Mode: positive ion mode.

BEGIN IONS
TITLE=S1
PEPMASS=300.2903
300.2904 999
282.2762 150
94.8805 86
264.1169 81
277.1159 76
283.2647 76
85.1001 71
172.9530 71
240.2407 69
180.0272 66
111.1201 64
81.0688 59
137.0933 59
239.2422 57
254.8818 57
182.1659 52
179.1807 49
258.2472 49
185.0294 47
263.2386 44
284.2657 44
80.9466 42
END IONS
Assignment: Composition C18H38NO2+; not identified further. RT = 398 s

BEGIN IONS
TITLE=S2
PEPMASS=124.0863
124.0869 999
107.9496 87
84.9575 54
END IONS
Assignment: Composition C6H10N3+; not identified further. This scan alone may not settle the call. RT = 401 s

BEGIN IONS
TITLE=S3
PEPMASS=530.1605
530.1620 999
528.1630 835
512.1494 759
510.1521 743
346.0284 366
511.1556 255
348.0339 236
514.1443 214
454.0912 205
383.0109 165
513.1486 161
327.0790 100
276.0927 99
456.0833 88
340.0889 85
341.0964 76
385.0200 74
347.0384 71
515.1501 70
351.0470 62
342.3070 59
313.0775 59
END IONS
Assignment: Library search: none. Formula: undetermined. Losses from the precursor: H2O to 512.1494, HF to 510.1521, C8H13NO5 to 327.0790. RT = 403 s

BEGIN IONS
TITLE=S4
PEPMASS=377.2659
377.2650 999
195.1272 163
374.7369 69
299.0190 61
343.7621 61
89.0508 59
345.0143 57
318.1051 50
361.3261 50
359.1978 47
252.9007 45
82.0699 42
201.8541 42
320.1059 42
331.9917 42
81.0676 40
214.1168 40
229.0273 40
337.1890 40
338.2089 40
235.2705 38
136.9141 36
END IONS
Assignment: Ion formula probably C21H38NaO4+. This scan alone may not settle the call. RT = 405 s

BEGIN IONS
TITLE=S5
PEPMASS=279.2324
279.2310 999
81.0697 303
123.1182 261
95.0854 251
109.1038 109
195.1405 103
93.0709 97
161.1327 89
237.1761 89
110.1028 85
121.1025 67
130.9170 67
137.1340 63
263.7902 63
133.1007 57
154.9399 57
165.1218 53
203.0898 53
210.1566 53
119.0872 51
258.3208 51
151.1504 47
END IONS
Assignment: Composition C18H31O2+; not identified further. RT = 408 s

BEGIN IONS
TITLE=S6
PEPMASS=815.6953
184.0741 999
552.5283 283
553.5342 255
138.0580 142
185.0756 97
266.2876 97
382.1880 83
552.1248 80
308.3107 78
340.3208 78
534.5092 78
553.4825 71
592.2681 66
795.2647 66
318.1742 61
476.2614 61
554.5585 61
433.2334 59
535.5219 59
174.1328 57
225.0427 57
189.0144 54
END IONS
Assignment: Tentatively the lipid SM 42:1;O2 (C47H95N2O6P, [M+H]+). RT = 412 s.
Peak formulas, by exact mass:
184.0741 = C5H15NO4P+
340.3208 = C21H42NO2+
535.5219 = C34H67N2O2+

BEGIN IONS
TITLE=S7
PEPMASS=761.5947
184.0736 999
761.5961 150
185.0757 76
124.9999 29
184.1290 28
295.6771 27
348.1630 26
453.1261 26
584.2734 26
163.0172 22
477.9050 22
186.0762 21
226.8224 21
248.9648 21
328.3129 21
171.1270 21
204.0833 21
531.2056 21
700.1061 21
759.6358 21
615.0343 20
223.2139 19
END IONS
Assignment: Tentatively the lipid SM 40:5;O2 (C45H83N2O6P, [M+H-H2O]+). RT = 413 s.
Peak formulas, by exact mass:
184.0736 = C5H15NO4P+
761.5961 = precursor

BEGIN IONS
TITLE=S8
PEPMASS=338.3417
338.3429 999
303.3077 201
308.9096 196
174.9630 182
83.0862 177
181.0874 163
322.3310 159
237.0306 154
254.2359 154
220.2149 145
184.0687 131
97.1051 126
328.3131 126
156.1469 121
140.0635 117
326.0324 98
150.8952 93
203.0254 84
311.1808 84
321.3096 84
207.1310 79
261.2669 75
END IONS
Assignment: Ion formula probably C22H44NO+. RT = 419 s

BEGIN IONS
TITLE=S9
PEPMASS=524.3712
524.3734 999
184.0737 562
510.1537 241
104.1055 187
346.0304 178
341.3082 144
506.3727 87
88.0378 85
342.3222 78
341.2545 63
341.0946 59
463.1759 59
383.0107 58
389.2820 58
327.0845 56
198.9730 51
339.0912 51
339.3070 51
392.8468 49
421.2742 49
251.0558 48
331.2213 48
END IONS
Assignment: Composition C26H55NO7P+; not identified further. RT = 419 s

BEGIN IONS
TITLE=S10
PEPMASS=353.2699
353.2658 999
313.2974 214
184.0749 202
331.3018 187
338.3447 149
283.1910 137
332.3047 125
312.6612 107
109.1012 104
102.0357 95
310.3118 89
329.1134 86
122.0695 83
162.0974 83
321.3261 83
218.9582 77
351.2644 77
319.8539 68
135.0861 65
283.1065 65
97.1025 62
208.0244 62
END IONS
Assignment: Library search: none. Formula: undetermined. Low-mass fragments fit 109.1012 C8H13+, 97.1025 C7H13+. RT = 423 s

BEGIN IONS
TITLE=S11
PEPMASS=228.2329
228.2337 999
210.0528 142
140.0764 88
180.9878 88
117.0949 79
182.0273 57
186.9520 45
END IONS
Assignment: Ion formula probably C14H30NO+. This scan alone may not settle the call. RT = 423 s

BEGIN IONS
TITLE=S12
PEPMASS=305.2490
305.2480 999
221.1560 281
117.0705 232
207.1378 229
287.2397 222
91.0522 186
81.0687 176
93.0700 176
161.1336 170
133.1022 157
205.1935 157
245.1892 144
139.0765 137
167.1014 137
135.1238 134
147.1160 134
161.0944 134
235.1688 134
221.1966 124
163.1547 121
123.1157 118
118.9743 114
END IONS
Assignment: Composition C20H33O2+; not identified further. RT = 426 s

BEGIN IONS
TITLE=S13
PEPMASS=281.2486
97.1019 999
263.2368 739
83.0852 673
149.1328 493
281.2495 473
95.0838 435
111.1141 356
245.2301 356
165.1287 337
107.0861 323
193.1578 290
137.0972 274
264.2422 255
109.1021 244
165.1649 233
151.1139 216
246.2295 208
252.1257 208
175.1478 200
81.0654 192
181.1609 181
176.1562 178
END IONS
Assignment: Likely formula C18H32O2 ([M+H]+, ion C18H33O2+). Likely class: Fatty Acyls. RT = 429 s.
Peak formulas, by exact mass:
83.0852 = C6H11+
97.1019 = C7H13+
107.0861 = C8H11+
109.1021 = C8H13+
137.0972 = C9H13O+
149.1328 = C11H17+
165.1287 = C11H17O+
165.1649 = C12H21+
193.1578 = C13H21O+
263.2368 = C18H31O+
281.2495 = precursor

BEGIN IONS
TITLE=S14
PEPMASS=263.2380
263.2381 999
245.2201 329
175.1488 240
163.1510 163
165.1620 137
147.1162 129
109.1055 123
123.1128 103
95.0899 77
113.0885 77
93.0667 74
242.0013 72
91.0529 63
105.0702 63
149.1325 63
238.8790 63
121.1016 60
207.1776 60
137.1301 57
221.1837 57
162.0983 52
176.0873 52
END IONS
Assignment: Ion formula probably C18H31O+. RT = 429 s

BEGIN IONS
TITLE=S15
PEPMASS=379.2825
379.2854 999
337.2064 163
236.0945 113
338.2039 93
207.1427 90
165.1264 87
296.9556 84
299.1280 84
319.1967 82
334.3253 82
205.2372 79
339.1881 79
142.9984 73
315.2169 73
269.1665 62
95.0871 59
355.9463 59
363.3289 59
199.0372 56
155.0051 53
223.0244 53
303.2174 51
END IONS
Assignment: Ion formula probably C23H39O4+. This scan alone may not settle the call. RT = 431 s

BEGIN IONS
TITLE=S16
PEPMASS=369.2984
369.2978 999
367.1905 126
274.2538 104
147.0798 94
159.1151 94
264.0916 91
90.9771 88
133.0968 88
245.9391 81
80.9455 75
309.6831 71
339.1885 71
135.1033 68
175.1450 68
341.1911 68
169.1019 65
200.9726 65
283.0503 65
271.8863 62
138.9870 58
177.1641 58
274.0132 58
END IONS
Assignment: Ion formula probably C22H41O4+. This scan alone may not settle the call. RT = 433 s

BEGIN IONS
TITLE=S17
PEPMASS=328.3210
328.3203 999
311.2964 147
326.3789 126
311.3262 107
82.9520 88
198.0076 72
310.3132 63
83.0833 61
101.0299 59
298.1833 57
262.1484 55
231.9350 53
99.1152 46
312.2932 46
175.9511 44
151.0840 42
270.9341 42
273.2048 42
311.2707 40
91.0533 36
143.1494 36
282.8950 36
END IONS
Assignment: Composition C20H42NO2+; not identified further. RT = 438 s

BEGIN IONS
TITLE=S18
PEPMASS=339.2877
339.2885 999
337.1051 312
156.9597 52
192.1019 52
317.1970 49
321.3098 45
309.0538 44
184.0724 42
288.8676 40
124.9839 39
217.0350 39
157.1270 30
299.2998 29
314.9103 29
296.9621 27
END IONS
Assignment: Ion formula probably C21H39O3+. This scan alone may not settle the call. RT = 444 s

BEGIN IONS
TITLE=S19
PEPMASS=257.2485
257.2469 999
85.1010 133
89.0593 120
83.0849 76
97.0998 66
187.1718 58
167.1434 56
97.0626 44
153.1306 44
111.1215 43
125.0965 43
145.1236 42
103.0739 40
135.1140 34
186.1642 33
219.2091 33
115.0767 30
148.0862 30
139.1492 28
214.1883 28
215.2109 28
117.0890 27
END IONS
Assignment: Composition C16H33O2+; not identified further. RT = 448 s

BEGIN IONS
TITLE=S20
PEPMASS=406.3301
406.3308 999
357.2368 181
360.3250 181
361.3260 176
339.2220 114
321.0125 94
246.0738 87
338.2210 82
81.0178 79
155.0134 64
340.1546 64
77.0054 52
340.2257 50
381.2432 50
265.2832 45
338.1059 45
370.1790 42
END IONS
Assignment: Composition C25H44NO3+; not identified further. This scan alone may not settle the call. RT = 455 s

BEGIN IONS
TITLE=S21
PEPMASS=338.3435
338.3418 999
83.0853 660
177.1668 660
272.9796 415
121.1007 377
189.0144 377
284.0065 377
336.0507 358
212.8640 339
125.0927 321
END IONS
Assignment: Composition C22H44NO+; not identified further. This scan alone may not settle the call. RT = 457 s

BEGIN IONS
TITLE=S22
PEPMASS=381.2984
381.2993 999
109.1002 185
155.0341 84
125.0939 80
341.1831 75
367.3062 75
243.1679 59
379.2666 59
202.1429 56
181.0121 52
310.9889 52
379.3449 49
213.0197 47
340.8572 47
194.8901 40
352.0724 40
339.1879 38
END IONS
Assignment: Ion formula probably C23H41O4+. This scan alone may not settle the call. RT = 460 s

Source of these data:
Organism or sample type: Homo sapiens
Mass spectrometer: impact
Study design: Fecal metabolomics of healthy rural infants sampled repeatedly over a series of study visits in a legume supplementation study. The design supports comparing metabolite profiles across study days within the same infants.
Material: feces
Clinical group: healthy
Extract: ethanol-water (9:1)
Time: day 12
Method: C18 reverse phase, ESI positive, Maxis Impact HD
Dataset: Malawi Legume Study
MassIVE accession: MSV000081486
